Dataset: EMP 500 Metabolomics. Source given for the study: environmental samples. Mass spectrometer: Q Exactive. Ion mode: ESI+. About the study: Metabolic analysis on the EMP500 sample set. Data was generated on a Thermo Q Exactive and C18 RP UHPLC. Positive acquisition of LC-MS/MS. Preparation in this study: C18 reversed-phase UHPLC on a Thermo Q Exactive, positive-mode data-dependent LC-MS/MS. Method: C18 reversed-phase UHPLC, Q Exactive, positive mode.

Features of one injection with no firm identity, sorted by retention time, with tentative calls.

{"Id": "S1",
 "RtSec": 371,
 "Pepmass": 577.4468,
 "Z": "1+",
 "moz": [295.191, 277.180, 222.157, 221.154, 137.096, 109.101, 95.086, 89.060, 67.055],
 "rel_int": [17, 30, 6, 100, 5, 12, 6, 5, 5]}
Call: Ion formula probably C35H61O6+. (p = 0.79).
Assigned peaks: 295.191 C17H27O4+; 277.180 C17H25O3+; 221.154 C14H21O2+; 137.096 C9H13O+; 109.101 C8H13+; 95.086 C7H11+; 67.055 C5H7+

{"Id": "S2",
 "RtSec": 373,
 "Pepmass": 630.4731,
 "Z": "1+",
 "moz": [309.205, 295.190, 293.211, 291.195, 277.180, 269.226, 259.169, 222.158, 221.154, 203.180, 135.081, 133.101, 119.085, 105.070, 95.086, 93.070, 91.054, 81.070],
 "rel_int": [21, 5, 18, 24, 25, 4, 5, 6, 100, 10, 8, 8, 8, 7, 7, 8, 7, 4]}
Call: Ion formula probably C38H64NO6+. (p = 0.63).
Assigned peaks: 309.205 C18H29O4+; 295.190 C17H27O4+; 293.211 C18H29O3+; 291.195 C18H27O3+; 277.180 C17H25O3+; 269.226 C20H29+; 259.169 C17H23O2+; 221.154 C14H21O2+; 203.180 C15H23+; 135.081 C9H11O+; 133.101 C10H13+; 119.085 C9H11+; 105.070 C8H9+; 95.086 C7H11+; 93.070 C7H9+; 91.054 C7H7+; 81.070 C6H9+

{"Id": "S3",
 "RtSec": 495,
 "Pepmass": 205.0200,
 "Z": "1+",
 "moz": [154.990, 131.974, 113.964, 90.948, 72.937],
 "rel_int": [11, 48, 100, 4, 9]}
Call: Likely inorganic or metal-containing ion. (p = 0.80)

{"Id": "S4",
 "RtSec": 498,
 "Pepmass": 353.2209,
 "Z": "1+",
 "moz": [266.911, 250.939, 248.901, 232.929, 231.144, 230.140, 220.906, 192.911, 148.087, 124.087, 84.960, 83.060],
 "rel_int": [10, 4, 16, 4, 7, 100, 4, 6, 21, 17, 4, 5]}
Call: Fragments with one fitting formula: 148.087 C8H10N3+, 83.060 C4H7N2+.

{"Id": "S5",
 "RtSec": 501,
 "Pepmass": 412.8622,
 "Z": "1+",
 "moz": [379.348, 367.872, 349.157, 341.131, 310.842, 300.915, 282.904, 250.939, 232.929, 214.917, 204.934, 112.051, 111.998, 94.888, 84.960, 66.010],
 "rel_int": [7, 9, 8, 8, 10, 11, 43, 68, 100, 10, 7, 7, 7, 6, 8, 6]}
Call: Likely inorganic or metal-containing ion. (p = 0.80)

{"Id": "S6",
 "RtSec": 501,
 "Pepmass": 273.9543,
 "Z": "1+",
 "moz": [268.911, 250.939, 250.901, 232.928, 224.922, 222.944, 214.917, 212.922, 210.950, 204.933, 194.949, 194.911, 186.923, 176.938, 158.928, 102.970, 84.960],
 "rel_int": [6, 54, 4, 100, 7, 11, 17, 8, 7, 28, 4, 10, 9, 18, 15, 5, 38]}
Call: Likely inorganic or metal-containing ion. (p = 0.80)

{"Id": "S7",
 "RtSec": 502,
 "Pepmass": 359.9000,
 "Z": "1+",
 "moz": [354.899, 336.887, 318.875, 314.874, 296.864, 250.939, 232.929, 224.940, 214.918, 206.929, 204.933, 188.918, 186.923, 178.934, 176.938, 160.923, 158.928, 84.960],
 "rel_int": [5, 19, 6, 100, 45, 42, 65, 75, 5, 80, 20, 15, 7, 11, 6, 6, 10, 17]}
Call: Likely inorganic or metal-containing ion. (p = 0.65)
